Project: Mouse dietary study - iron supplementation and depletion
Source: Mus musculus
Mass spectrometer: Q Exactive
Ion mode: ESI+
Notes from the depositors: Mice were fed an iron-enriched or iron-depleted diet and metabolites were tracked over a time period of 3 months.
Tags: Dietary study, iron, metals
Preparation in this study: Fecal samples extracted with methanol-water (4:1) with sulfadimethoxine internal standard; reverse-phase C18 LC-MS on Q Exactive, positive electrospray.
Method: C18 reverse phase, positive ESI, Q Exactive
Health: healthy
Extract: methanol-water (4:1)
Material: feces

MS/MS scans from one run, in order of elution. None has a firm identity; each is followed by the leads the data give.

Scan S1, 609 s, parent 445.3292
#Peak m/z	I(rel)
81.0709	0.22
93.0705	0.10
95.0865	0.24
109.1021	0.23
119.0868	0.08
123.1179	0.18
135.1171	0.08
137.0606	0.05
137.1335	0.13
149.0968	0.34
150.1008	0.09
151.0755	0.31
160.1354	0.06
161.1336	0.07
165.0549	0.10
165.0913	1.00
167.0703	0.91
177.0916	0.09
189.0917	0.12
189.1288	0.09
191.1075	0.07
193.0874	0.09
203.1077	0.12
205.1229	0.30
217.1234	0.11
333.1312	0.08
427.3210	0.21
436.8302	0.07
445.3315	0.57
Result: Neutral losses: H2O to 427.3210. Small ions: 161.1336 C12H17+, 149.0968 C10H13O+, 137.1335 C10H17+, 137.0606 C8H9O2+, 135.1171 C10H15+, 123.1179 C9H15+, 109.1021 C8H13+, 95.0865 C7H11+, 93.0705 C7H9+. Tentative formulas, best first: C26H46NaO4+ (88% of fragment height); C23H45N2O6+ (87% of fragment height). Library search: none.

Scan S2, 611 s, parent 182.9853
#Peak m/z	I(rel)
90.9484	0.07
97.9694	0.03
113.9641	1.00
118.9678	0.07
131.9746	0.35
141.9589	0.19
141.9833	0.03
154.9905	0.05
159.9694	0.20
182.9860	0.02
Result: Reads as inorganic or metal-containing ion.

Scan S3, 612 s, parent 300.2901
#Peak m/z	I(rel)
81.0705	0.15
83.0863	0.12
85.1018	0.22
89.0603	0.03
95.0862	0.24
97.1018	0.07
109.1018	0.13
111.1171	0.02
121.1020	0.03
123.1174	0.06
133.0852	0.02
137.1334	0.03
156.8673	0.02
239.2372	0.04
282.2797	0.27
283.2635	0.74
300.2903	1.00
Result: [M+H]+ of C18H37NO2; probably Palmitoylethanolamide, CCCCCCCCCCCCCCCC(=O)NCCO or a near isomer.
Candidates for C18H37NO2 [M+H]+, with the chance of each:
  Palmitoylethanolamide, CCCCCCCCCCCCCCCC(=O)NCCO (0.76)
  2-aminoethyl hexadecanoate, CCCCCCCCCCCCCCCC(=O)OCCN (0.04)
  not listed (0.20)
Peaks:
  300.2903 precursor
  283.2635 C18H35O2+ (loss of NH3)
  282.2797 C18H36NO+ (loss of H2O)
  239.2372 C16H31O+ (loss of C2H7NO)
  123.1174 C9H15+
  109.1018 C8H13+
  97.1018 C7H13+
  95.0862 C7H11+
  85.1018 C6H13+
  83.0863 C6H11+
  81.0705 C6H9+

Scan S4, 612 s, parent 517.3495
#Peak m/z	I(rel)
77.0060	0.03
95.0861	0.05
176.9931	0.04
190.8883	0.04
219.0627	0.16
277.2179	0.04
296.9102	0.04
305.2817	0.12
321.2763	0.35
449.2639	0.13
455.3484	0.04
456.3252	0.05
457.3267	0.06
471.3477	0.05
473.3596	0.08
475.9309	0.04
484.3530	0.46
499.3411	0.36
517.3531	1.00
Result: C29H50NaO6+; most likely C29H50O6 as [M+Na]+. No structure assigned.
Peaks:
  517.3531 precursor
  499.3411 C29H48NaO5+ (loss of H2O)
  471.3477 C28H48NaO4+ (loss of CH2O2)
  321.2763 C19H38NaO2+
  305.2817 C19H38NaO+
  277.2179 C18H29O2+
  219.0627 C10H12NaO4+
  95.0861 C7H11+

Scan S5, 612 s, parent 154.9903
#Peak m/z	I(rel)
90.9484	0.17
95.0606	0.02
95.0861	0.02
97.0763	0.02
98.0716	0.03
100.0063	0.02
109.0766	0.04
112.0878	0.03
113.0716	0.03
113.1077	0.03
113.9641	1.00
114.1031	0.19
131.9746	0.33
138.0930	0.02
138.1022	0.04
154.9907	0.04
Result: Reads as inorganic or metal-containing ion.

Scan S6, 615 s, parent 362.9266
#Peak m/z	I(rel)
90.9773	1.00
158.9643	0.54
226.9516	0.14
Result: Reads as salt cluster ion (C5H5O10Na6+).

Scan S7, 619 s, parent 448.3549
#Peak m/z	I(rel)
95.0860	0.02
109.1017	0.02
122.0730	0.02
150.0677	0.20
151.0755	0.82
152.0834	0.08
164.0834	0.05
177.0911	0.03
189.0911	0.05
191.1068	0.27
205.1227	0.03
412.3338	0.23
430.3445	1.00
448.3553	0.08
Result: Neutral losses: H2O to 430.3445, 2 H2O to 412.3338. Tentative formulas, best first: C26H46N3O3+ (100% of fragment height). Top candidate: [M+H]+ of C26H45N3O3. Assuming C26H46N3O3+: fragments: 430.3445 C26H44N3O2+, 412.3338 C26H42N3O+, 191.1068 C12H15O2+, 189.0911 C12H13O2+, 151.0755 C9H11O2+. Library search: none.

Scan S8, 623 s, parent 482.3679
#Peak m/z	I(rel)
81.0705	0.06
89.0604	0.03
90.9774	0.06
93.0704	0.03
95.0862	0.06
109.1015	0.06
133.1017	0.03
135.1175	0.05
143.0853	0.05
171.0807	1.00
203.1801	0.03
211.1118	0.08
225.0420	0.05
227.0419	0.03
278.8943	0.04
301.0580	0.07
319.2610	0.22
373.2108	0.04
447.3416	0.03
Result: Small ions: 109.1015 C8H13+, 95.0862 C7H11+, 81.0705 C6H9+. Tentative formulas, best first: C24H52NO8+ (62% of fragment height); C28H52NO3S+ (62% of fragment height). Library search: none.

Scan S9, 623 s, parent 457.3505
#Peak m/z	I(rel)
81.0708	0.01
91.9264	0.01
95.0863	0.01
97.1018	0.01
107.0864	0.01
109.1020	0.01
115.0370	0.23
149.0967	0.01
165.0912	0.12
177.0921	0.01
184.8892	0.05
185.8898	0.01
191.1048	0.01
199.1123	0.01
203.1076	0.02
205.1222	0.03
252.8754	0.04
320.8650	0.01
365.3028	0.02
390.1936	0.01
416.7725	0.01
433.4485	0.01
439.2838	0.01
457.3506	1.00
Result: Small ions: 149.0967 C10H13O+, 95.0863 C7H11+. No formula scored well. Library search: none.

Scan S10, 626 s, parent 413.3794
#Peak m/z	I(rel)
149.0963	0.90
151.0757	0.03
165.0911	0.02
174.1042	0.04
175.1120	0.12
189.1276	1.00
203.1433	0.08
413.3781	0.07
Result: [M+H-H2O]+ of C29H50O2; a weak lead is alpha-Tocopherol, Cc1c(C)c2c(c(C)c1O)CCC(C)(CCCC(C)CCCC(C)CCCC(C)C)O2 or something close to it. Likely class: Prenol lipids.
Candidates, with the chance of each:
  alpha-Tocopherol, Cc1c(C)c2c(c(C)c1O)CCC(C)(CCCC(C)CCCC(C)CCCC(C)C)O2 as [M+H-H2O]+ (0.62)
  2,5,7,8-tetramethyl-2-(4,8,12-trimethyltridecyl)chromene, Cc1cc(C)c2c(c1C)OC(C)(CCCC(C)CCCC(C)CCCC(C)C)C=C2 as [M+H]+ (in silico) (0.04)
  2-hexadecyl-2,5,7,8-tetramethyl-3,4-dihydrochromen-6-ol, CCCCCCCCCCCCCCCCC1(C)CCc2c(C)c(O)c(C)c(C)c2O1 as [M+H-H2O]+ (0.03)
  Cc1cc(C)c2c(c1C)OC(C)(CCCC(C)CCCC(C)CCCC(C)C)C(O)C2 as [M+H-H2O]+ (0.03)
  Cc1c(C)c2c(c(C)c1O)CC(C)(CCCC(C)CCCC(C)CCCC(C)C)OC2 as [M+H-H2O]+ (0.03)
  not listed (0.25)
Peaks:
  413.3781 precursor
  203.1433 C14H19O+
  189.1276 C13H17O+
  175.1120 C12H15O+
  149.0963 C10H13O+

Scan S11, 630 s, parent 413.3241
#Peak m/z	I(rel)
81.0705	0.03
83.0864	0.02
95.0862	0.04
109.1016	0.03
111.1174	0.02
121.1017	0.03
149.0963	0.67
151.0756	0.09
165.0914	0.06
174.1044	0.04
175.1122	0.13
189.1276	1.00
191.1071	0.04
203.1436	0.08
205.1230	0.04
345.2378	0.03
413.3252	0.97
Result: Small ions: 149.0963 C10H13O+. No formula scored well. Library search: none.

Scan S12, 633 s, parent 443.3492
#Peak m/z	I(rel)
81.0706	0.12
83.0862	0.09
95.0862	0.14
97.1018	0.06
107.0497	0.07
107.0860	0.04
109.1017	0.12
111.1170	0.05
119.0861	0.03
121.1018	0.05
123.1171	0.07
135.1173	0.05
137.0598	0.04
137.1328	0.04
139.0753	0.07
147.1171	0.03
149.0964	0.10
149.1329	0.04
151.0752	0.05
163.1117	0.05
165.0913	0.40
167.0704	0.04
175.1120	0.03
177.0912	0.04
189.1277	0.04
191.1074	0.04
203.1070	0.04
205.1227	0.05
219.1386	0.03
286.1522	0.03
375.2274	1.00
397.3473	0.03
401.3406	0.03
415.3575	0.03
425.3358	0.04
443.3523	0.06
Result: Small ions: 149.0964 C10H13O+, 135.1173 C10H15+, 123.1171 C9H15+, 121.1018 C9H13+, 109.1017 C8H13+, 107.0497 C7H7O+, 97.1018 C7H13+, 95.0862 C7H11+, 83.0862 C6H11+, 81.0706 C6H9+. No formula scored well. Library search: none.

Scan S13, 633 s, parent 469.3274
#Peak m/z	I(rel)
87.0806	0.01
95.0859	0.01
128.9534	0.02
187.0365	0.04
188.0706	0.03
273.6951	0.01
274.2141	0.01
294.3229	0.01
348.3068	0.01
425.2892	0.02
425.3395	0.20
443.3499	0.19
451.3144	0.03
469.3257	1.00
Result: Neutral losses: CO2 to 425.3395. Small ions: 95.0859 C7H11+, 87.0806 C5H11O+. No formula scored well. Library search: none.

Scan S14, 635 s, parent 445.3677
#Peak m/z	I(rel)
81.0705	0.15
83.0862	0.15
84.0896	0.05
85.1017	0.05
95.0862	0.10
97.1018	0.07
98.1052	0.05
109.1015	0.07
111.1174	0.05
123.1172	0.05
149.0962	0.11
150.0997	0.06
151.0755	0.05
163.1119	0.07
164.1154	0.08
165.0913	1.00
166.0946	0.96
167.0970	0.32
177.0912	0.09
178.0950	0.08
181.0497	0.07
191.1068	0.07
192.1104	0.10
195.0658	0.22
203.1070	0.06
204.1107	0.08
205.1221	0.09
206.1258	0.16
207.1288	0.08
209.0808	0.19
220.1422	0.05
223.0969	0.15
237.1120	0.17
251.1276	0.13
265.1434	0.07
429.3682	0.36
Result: C29H49O3+; most likely C29H48O3 as [M+H]+. No structure assigned. Much of the strong signal is not assigned to this ion.

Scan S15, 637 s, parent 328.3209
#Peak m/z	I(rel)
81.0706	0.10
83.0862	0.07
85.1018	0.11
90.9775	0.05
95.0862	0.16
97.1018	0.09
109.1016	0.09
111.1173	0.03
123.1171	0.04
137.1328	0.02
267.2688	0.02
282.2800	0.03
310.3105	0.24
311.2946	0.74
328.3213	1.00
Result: [M+H]+ of C20H41NO2; probably NAE 18:0, CCCCCCCCCCCCCCCCCC(=O)NCCO or a near isomer.
Candidates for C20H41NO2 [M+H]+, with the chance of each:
  NAE 18:0, CCCCCCCCCCCCCCCCCC(=O)NCCO (0.82)
  not listed (0.18)
Peaks:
  328.3213 precursor
  311.2946 C20H39O2+ (loss of NH3)
  310.3105 C20H40NO+ (loss of H2O)
  123.1171 C9H15+
  111.1173 C8H15+
  109.1016 C8H13+
  97.1018 C7H13+
  95.0862 C7H11+
  85.1018 C6H13+
  83.0862 C6H11+
  81.0706 C6H9+
